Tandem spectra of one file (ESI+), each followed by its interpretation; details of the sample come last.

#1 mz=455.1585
(334.0943; 7) (333.0894; 44) [C16H17N2O4S+] (289.0976; 7) (287.0832; 7) [C15H15N2O2S+] (279.1016; 11) (278.1143; 16) [C13H16N3O4+] (261.0863; 60) (259.0709; 47) (251.1017; 34) [C12H15N2O4+] (243.0730; 17) [C8H11N4O5+] (241.0616; 14) (234.0950; 7) (233.0917; 43) [C12H13N2O3+] (215.0829; 11) (213.0658; 36) (205.0984; 17) (202.0688; 8) (201.0663; 51) [C11H9N2O2+] (191.0816; 18) [C10H11N2O2+] (189.0688; 9) (187.1082; 21) [C8H15N2O3+] (185.0706; 8) (175.0868; 13) [C10H11N2O+] (174.0566; 21) (173.0705; 38) [C10H9N2O+] (164.0715; 7) (161.0479; 8) (160.0422; 65) [C6H10NO2S+] (158.0588; 16) [C8H6N4+•] (146.0602; 46) [C9H8NO+] (130.0657; 11) [C9H8N+] (127.0848; 12) (118.0641; 20) [C8H8N+] (114.0381; 29) [C5H8NS+] (107.0677; 13) (106.0646; 100) [C7H8N+].
What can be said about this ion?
C19H27N4O7S+; most likely C19H26N4O7S as [M+H]+. No structure assigned. Observed at 1.8 min.
Chance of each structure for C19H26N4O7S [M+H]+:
- CC1(C)SC(C(NC(=O)C(N)c2ccccc2)C(=O)NC(CO)C(=O)O)NC1C(=O)O (in silico) (15%)
- something else (85%)

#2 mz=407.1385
(192.0475; 9) [C10H10NOS+] (174.0556; 8) [C10H8NO2+] (164.0885; 4) (163.0862; 31) [C9H11N2O+] (160.0432; 13) [C6H10NO2S+] (114.0371; 5) [C5H8NS+] (107.0691; 8) (106.0651; 100) [C7H8N+].
Best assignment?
Tentatively CNC(=O)NC(C(=O)NC1C(=O)N2C1SC(C)(C)C2C(=O)O)c1ccccc1 or a related isomer (C18H22N4O5S, [M+H]+). Likely class: Peptidomimetics. Observed at 1.9 min.
Chance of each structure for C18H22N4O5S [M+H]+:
- CC1(C)SC2C(NC(=O)C(NC(=O)CN)c3ccccc3)C(=O)N2C1C(=O)O (30%)
- CNC(=O)NC(C(=O)NC1C(=O)N2C1SC(C)(C)C2C(=O)O)c1ccccc1 (11%)
- something else (59%)

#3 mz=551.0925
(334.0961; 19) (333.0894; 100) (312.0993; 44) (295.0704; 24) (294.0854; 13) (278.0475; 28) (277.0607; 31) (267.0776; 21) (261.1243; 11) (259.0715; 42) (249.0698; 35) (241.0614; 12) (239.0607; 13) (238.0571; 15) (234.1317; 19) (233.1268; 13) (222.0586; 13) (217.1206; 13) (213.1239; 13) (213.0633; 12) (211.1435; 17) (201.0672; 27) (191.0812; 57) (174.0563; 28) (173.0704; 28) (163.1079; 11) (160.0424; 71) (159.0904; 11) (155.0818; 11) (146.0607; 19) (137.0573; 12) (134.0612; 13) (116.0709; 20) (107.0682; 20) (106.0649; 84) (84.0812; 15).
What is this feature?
By mass alone: 116.0709 C5H10NO2+, 106.0649 C7H8N+, 84.0812 C5H10N+. Observed at 1.9 min.

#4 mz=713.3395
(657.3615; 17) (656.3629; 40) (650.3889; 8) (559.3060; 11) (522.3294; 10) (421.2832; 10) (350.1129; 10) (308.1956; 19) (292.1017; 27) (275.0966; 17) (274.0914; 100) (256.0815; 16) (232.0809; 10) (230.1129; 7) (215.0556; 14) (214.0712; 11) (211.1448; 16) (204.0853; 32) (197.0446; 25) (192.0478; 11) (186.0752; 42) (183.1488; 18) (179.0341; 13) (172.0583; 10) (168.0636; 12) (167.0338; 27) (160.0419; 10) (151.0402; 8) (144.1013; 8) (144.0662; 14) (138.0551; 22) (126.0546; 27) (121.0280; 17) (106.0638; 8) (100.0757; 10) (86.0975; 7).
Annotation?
By mass alone: 144.0662 C6H10NO3+, 138.0551 C7H8NO2+, 100.0757 C5H10NO+. Observed at 1.8 min.

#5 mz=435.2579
(431.2565; 36) (414.2298; 24) (340.1842; 30) (329.1788; 21) (318.1777; 38) (301.1495; 41) [C12H21N4O5+] (283.1345; 31) (273.1559; 18) [C11H21N4O4+] (259.0746; 20) (255.1145; 29) (252.1102; 18) [C12H16N2O4+•] (235.1511; 18) (228.1047; 20) (227.1033; 92) [C10H15N2O4+] (220.1089; 18) (216.1399; 24) (204.1328; 68) (202.0902; 25) (201.0664; 21) [C11H9N2O2+] (199.1080; 100) [C9H15N2O3+] (193.0973; 65) [C10H13N2O2+] (185.1652; 76) [C10H21N2O+] (183.1116; 27) (174.0586; 20) (160.0415; 32) (147.0411; 22) (129.1044; 56) (126.0572; 19) (120.0812; 35) [C8H10N+] (114.0417; 23) (108.0459; 18) (106.0645; 92) [C7H8N+] (102.0549; 19) [C4H8NO2+] (86.0970; 50) [C5H12N+] (84.0805; 29) [C5H10N+] (84.0431; 18).
Identity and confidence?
Best ion formula, uncertain: C22H35N4O5+. This scan alone may not settle the call. Observed at 1.9 min.

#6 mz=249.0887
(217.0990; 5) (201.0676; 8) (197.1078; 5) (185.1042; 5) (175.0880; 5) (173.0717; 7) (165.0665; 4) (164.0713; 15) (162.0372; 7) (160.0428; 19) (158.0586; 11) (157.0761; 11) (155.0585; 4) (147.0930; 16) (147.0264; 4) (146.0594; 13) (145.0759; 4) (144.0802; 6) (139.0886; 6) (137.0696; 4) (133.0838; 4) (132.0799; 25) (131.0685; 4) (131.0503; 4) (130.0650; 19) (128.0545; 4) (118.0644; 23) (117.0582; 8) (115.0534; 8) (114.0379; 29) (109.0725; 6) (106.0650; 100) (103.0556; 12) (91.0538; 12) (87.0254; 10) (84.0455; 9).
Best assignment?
Ranked ion formulas (unconfirmed): C12H14ClN4+, score 0.09. By mass alone: 157.0761 C10H9N2+, 144.0802 C10H10N+, 132.0799 C9H10N+, 130.0650 C9H8N+, 118.0644 C8H8N+, 115.0534 C9H7+, 106.0650 C7H8N+, 91.0538 C7H7+. Often a marker: 130.0650 (indole methylene); isomers are possible. Observed at 1.8 min.

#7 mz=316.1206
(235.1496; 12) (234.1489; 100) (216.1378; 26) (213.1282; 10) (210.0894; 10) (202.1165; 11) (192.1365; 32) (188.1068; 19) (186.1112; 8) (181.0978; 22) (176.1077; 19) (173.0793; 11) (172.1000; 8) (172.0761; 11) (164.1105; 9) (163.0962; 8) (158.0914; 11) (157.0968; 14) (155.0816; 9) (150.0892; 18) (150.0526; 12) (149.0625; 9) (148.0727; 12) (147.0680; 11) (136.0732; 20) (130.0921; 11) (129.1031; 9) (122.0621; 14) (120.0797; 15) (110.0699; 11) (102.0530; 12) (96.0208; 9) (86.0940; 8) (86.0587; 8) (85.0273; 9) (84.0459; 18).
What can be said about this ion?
Ranked ion formulas (unconfirmed): C14H22NO5S+, score 0.13. By mass alone: 158.0914 C6H12N3O2+. Observed at 1.9 min.

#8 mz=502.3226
(294.1465; 14) [C16H22O5+•] (288.2036; 12) [C12H26N5O3+] (276.1565; 14) (271.2097; 17) (270.1812; 39) [C13H24N3O3+] (253.1962; 38) [C19H25+] (240.0975; 21) [C10H14N3O4+] (233.1532; 12) [C15H21O2+] (229.1557; 12) [C11H21N2O3+] (225.1591; 15) [C12H21N2O2+] (217.1352; 17) (217.0845; 12) [C11H11N3O2+•] (215.1356; 29) (213.1588; 14) [C11H21N2O2+] (213.1193; 15) [C5H17N4O5+] (213.0861; 19) [C9H13N2O4+] (199.1817; 19) (188.0660; 12) [C6H10N3O4+] (185.1645; 33) [C10H21N2O+] (174.0594; 13) (172.1164; 22) (171.1134; 100) [C8H15N2O2+] (163.0816; 13) [C4H11N4O3+] (160.0430; 15) (159.1123; 12) [C7H15N2O2+] (148.0626; 12) [C6H6N5+] (145.0998; 12) (145.0645; 15) [C10H9O+] (143.1176; 69) [C7H15N2O+] (141.0178; 19) [C6H5O4+] (130.0504; 16) [C5H8NO3+] (129.1040; 11) (120.0828; 24) (120.0664; 14) [C4H10NO3+] (106.0641; 17) [C7H8N+] (86.0957; 19) [C5H12N+].
What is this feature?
Best ion formula, uncertain: C23H44N5O7+. Observed at 1.9 min.

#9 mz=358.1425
(264.1399; 11) (263.1380; 38) [C14H19N2O3+] (239.1339; 6) (230.1567; 11) (229.1551; 100) [C11H21N2O3+] (222.1377; 7) (220.1256; 6) (218.1343; 6) (217.1339; 14) [C13H17N2O+] (213.1217; 10) (209.0869; 6) (201.1022; 12) [C12H13N2O+] (200.1367; 9) (187.1112; 7) [C13H15O+] (183.1470; 11) (181.0962; 14) [C9H13N2O2+] (177.0531; 9) (175.1213; 7) (170.0589; 11) [C3H12N3O3S+] (167.0808; 43) [C8H11N2O2+] (159.0918; 10) [C10H11N2+] (153.0995; 13) (143.1171; 12) [C7H15N2O+] (142.0656; 7) [C10H8N+] (130.0620; 7) (126.0538; 7) (122.0617; 9) (120.0792; 25) (116.0692; 50) (110.0699; 9) (107.0713; 7) (106.0636; 14) (104.0517; 25) (103.0528; 7) (102.0542; 8) [C4H8NO2+] (86.0930; 9).
What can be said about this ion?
Best ion formula, uncertain: C15H24N3O5S+. Observed at 1.9 min.
Chance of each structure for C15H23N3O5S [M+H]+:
- Mullinamide B, CSCCC1NC(=O)C2CCCN2C(=O)C(CCC(=O)O)NC1=O (34%)
- something else (66%)

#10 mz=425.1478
(410.1754; 11) (334.0914; 7) (333.0897; 23) [C16H17N2O4S+] (287.0811; 10) [C10H15N4O4S+] (266.1137; 9) [C12H16N3O4+] (259.0710; 40) (249.0849; 14) (241.0602; 8) (234.1474; 41) [C12H18N4O+•] (231.0745; 14) [C4H15N4O5S+] (221.0913; 53) [C11H13N2O3+] (218.0253; 8) (217.1213; 12) [C14H17O2+] (217.0654; 7) [C16H9O+] (217.0429; 7) [C11H9N2OS+] (213.1227; 13) [C10H17N2O3+] (213.0647; 32) (204.0849; 11) (203.0814; 50) [C11H11N2O2+] (202.0663; 12) (201.0661; 40) (186.0719; 12) [C3H12N3O6+] (185.0727; 25) (175.0878; 15) (174.0550; 19) [C10H8NO2+] (173.0712; 23) [C10H9N2O+] (164.0683; 9) (160.0419; 64) [C6H10NO2S+] (150.0768; 100) [C5H12NO4+] (146.0602; 64) [C9H8NO+] (136.0759; 9) [C8H10NO+] (130.0493; 7) [C5H8NO3+] (119.0700; 9) (118.0645; 29) [C8H8N+] (114.0372; 31) [C5H8NS+] (106.0647; 86) [C7H8N+].
Which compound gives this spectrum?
C18H25N4O6S+; most likely C18H24N4O6S as [M+H]+. No structure assigned. Observed at 1.8 min.
Chance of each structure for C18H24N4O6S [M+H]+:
- CC1(C)SC(C(NC(=O)C(N)c2ccccc2)C(=O)NCC(=O)O)NC1C(=O)O (in silico) (20%)
- something else (80%)

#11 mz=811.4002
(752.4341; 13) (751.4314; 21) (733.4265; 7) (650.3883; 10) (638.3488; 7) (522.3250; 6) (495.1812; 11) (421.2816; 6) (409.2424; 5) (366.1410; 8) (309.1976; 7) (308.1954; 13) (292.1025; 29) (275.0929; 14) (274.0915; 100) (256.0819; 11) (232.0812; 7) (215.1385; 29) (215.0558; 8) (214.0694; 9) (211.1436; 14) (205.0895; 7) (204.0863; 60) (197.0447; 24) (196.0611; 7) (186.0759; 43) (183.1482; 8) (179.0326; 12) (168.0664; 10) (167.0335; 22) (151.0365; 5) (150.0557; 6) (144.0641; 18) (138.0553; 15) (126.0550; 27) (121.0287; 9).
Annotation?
By mass alone: 138.0553 C7H8NO2+, 126.0550 C6H8NO2+. Observed at 1.9 min.

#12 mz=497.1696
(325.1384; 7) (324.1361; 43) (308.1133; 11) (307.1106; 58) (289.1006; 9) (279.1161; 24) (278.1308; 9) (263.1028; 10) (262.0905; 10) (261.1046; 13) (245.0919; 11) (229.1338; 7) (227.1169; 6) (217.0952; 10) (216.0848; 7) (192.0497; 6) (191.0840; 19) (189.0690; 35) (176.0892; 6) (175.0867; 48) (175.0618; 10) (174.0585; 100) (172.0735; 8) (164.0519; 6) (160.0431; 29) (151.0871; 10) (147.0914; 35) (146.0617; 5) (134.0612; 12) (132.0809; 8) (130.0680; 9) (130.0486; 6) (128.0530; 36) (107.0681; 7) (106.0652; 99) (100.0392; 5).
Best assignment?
Likely calcium adduct ion: CaC17H35N3O9S+. Observed at 1.8 min.

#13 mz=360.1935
(312.1806; 5) (263.1381; 29) [C14H19N2O3+] (245.1220; 5) (229.1539; 100) [C11H21N2O3+] (227.0788; 7) (217.1337; 23) [C13H17N2O+] (213.1221; 39) [C10H17N2O3+] (201.1397; 5) (201.1038; 6) (200.1299; 6) (196.0643; 6) (189.0967; 9) (183.1492; 14) [C10H19N2O+] (183.1187; 7) (182.0951; 5) (181.0959; 12) (176.1107; 6) (170.0623; 6) (167.0794; 10) (166.0878; 7) (166.0586; 5) (153.1012; 7) [C8H13N2O+] (145.0949; 5) (143.1192; 5) (137.0605; 5) [C8H9O2+] (132.0811; 6) [C9H10N+] (120.0801; 51) [C8H10N+] (116.0700; 27) [C5H10NO2+] (114.0397; 8) (110.0713; 14) [C5H8N3+] (106.0653; 9) [C7H8N+] (104.0518; 18) (103.0575; 7) (102.0525; 9) (98.0668; 6) (91.0521; 7).
Annotation?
C19H26N3O4+; most likely C19H25N3O4 as [M+H]+. No structure assigned. Observed at 1.9 min.
Chance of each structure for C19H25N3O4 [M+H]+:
- Phe-Pro-Pro, NC(Cc1ccccc1)C(=O)N1CCCC1C(=O)N1CCCC1C(=O)O (18%)
- Pro-Phe-Pro, O=C(NC(Cc1ccccc1)C(=O)N1CCCC1C(=O)O)C1CCCN1 (3%)
- something else (79%)

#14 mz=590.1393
(444.1897; 28) [C18H30N5O6S+] (441.0877; 20) (431.1028; 37) (373.1523; 22) (339.1355; 23) (333.0880; 77) (320.0706; 35) (315.1284; 22) (312.1025; 20) (310.0836; 42) (298.0526; 46) (293.0577; 24) (287.0792; 21) (259.0706; 68) (244.1049; 35) (243.1332; 25) [C11H19N2O4+] (242.0384; 23) (241.0323; 61) (227.0809; 24) (213.0639; 20) (208.0424; 25) [C10H10NO2S+] (201.0663; 100) [C11H9N2O2+] (195.0250; 28) (191.0792; 34) (177.0322; 60) [C5H9N2O3S+] (174.0543; 21) [C10H8NO2+] (173.0688; 30) (170.0608; 21) [C11H8NO+] (160.0422; 28) [C6H10NO2S+] (159.0901; 32) (151.9836; 61) [C3H6NO2S2+] (147.0752; 22) (146.0598; 23) [C9H8NO+] (132.0791; 28) (128.0502; 23) [C9H6N+] (106.0650; 74) [C7H8N+].
What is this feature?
C22H32N5O8S3+; most likely C22H31N5O8S3 as [M+H]+. No structure assigned. This scan alone may not settle the call. Observed at 1.8 min.
Chance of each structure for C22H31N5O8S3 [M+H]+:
- CC1(C)SC(C(NC(=O)C(N)c2ccccc2)C(=O)NC(CSSCC(N)C(=O)O)C(=O)O)NC1C(=O)O (in silico) (15%)
- something else (85%)

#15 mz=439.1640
(333.0874; 7) [C11H17N4O6S+] (325.1382; 9) (324.1355; 38) [C18H18N3O3+] (308.1105; 8) (307.1108; 28) [C15H19N2O3S+] (279.1157; 8) [C14H19N2O2S+] (262.0922; 8) (261.1042; 17) [C14H17N2OS+] (259.0697; 8) [C5H15N4O6S+] (216.0815; 6) (213.1226; 27) [C10H17N2O3+] (204.1137; 8) [C11H14N3O+] (201.0678; 11) (191.0846; 22) (189.0689; 26) (178.1064; 7) (178.0858; 8) [C10H12NO2+] (177.1013; 46) [C10H13N2O+] (175.0860; 32) [C10H11N2O+] (175.0599; 8) (174.0581; 99) [C7H12NO2S+] (173.0698; 8) (160.0435; 24) [C6H10NO2S+] (151.0861; 11) [C8H11N2O+] (147.0910; 14) [C9H11N2+] (146.0600; 14) [C9H8NO+] (134.0616; 14) (132.0817; 8) (128.0522; 45) [C6H10NS+] (118.0645; 6) [C8H8N+] (116.0720; 10) (114.0366; 7) [C5H8NS+] (110.0705; 6) [C5H8N3+] (107.0682; 14) (106.0653; 100) [C7H8N+] (100.0386; 8) [C4H6NO2+].
Best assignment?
C19H27N4O6S+; most likely C19H26N4O6S as [M+H]+. No structure assigned. Likely class: Carboxylic acids and derivatives. This scan alone may not settle the call. Observed at 1.8 min.

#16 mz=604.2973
(604.2962; 55) [C29H42N5O9+ (precursor)] (490.2361; 21) (489.2334; 55) [C24H33N4O7+] (461.2387; 13) [C23H33N4O6+] (442.2334; 6) [C24H32N3O5+] (441.2337; 29) [C20H33N4O7+] (361.1942; 6) (360.1925; 39) [C19H26N3O4+] (342.1776; 14) [C14H24N5O5+] (333.0876; 9) (327.1723; 10) (326.1701; 100) [C15H24N3O5+] (314.1848; 4) [C18H24N3O2+] (308.1570; 6) [C10H22N5O6+] (299.1815; 5) [C11H27N2O7+] (298.1714; 7) [C9H24N5O6+] (262.1252; 10) (261.1230; 98) [C14H17N2O3+] (245.1129; 16) [C10H17N2O5+] (234.1304; 8) (233.1281; 67) [C13H17N2O2+] (230.1254; 7) [C8H16N5O3+] (229.1162; 17) [C8H15N5O3+•] (228.1078; 12) (227.1026; 76) [C10H15N2O4+] (213.1228; 4) [C10H17N2O3+] (209.0941; 6) (201.1223; 9) (198.1309; 10) (197.1277; 70) [C10H17N2O2+] (170.1360; 6) (169.1340; 76) [C9H17N2O+] (160.0455; 7) (136.0756; 69) [C8H10NO+] (126.0536; 6) (116.0701; 18) [C5H10NO2+].
Best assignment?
Likely beta-casochemotide-1, CC(C)C(NC(=O)C1CCCN1C(=O)C(N)Cc1ccc(O)cc1)C(=O)NC(CCC(=O)O)C(=O)N1CCCC1C(=O)O or a close isomer (C29H41N5O9, [M+H]+). Likely class: Polypeptides. Observed at 1.9 min.
Chance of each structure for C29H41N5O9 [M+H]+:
- beta-casochemotide-1, CC(C)C(NC(=O)C1CCCN1C(=O)C(N)Cc1ccc(O)cc1)C(=O)NC(CCC(=O)O)C(=O)N1CCCC1C(=O)O (74%)
- something else (26%)

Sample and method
Organism or sample type: Mus musculus
MS platform: impact
Genotype: ApoE knockout
Material: feces
Data set: ApoE-Knockout Mice Hypoxia Antibiotics
Tags: Fecal, Mouse, Hypoxia
Repository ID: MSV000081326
